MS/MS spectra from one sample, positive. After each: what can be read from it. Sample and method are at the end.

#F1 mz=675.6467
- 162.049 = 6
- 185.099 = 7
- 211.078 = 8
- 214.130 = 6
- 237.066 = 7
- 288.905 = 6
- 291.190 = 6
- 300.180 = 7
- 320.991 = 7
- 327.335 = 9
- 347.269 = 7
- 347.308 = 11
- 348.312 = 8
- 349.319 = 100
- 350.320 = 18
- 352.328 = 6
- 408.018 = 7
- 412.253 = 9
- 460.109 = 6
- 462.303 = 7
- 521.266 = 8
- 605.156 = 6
Tentative composition C40H84N4NaO2+. Another ion of the same compound would help confirm this. Confidence 0.79. Retention time: 407 s.
Assigned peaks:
- m/z 185.099 C5H14N4NaO2+
- m/z 327.335 C20H43N2O+
- m/z 352.328 C19H43N3NaO+

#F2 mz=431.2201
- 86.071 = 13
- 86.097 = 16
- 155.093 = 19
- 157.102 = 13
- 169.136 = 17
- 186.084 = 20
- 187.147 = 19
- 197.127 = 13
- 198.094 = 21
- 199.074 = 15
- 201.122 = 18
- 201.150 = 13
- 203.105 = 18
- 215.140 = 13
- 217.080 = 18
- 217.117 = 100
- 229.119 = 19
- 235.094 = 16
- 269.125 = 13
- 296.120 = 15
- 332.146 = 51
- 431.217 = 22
Fragments with one fitting formula: 86.097 C5H12N+. Possible markers: 86.097 (leucine or isoleucine immonium). Formula: undetermined. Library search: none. Retention time: 94 s.

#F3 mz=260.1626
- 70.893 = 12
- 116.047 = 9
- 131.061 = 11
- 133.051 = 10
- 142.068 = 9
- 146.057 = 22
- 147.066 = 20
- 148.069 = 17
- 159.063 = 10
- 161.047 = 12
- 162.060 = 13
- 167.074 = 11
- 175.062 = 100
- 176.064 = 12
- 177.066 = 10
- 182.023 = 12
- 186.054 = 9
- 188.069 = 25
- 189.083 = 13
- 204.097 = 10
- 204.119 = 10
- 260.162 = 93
Likely 2-heptyl-3-hydroxy-4(1H)-Quinolone, CCCCCCCc1nc2ccccc2c(O)c1O or a close isomer (C16H21NO2, [M+H]+). Class: Quinolines and derivatives. Confidence 0.74. Retention time: 773 s.
Structure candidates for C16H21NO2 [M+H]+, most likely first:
- 0.43 2-heptyl-3-hydroxy-4(1H)-Quinolone, CCCCCCCc1nc2ccccc2c(O)c1O
- 0.57 other
Assigned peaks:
- m/z 188.069 C11H10NO2+ (loss of C5H12)
- m/z 260.162 C16H22NO2+ precursor

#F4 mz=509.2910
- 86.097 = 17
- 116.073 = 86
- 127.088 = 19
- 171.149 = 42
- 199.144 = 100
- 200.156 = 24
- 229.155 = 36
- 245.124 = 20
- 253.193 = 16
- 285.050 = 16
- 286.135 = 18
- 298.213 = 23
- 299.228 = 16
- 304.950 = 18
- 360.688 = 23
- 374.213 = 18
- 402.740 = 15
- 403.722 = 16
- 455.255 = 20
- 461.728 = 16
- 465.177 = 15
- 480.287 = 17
Neutral losses: 3 H2O to 455.255. Fragments with one fitting formula: 86.097 C5H12N+. Possible markers: 86.097 (leucine or isoleucine immonium). Formula: undetermined. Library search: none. Retention time: 264 s.

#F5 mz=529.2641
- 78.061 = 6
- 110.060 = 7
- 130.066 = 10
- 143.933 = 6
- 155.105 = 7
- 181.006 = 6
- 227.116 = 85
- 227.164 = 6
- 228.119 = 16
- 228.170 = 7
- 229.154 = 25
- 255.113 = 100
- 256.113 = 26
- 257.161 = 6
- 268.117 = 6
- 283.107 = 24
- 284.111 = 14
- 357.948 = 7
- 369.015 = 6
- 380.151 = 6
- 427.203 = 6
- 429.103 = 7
Fragments with one fitting formula: 130.066 C9H8N+. Formula: undetermined. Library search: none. Retention time: 281 s.

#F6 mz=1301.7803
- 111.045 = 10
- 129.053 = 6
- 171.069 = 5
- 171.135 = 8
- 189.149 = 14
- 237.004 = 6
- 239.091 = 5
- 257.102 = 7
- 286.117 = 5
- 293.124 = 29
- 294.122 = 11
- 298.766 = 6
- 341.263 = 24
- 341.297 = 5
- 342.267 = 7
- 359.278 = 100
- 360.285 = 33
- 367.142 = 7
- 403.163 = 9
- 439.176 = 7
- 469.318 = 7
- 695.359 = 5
Likely formula C64H116O26 ([M+H]+, ion C64H117O26+). Confidence 0.77. Retention time: 418 s.
Assigned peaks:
- m/z 111.045 C6H7O2+
- m/z 129.053 C6H9O3+
- m/z 189.149 C10H21O3+
- m/z 239.091 C12H15O5+
- m/z 257.102 C12H17O6+
- m/z 293.124 C12H21O8+
- m/z 359.278 C20H39O5+
- m/z 469.318 C26H45O7+

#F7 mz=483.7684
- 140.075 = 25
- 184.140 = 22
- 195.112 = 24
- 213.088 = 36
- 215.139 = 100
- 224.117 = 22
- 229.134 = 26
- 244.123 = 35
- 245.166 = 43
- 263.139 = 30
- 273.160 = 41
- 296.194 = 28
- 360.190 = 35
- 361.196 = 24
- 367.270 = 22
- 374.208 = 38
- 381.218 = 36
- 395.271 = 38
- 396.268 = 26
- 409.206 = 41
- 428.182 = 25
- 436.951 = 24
Formula: undetermined. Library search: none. Retention time: 268 s.

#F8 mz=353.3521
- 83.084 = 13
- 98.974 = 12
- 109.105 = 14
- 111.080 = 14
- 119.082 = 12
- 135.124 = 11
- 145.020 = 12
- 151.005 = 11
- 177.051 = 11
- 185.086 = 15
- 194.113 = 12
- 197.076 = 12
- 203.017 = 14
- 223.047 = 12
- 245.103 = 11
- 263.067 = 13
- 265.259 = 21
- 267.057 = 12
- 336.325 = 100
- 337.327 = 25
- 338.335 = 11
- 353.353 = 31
Likely formula C22H44N2O ([M+H]+, ion C22H45N2O+). Some main peaks are unassigned, so the spectrum may be mixed. Retention time: 416 s.

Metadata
Organism listed for the study: Homo sapiens
Mass spectrometer: maXis
Preparation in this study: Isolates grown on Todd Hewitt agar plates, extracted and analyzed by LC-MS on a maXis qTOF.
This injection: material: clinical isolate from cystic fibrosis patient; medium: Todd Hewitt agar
Title: CF Strains Todd Hewitt Agar
